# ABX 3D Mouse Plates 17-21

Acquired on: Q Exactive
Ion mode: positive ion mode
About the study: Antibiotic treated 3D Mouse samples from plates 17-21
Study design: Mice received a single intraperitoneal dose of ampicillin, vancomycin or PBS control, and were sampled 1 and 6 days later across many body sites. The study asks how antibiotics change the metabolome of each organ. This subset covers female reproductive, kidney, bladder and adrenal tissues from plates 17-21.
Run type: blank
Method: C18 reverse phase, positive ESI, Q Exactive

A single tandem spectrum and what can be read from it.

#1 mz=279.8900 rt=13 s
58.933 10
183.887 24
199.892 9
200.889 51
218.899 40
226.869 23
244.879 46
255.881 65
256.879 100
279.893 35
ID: Reads as inorganic or metal-containing ion.
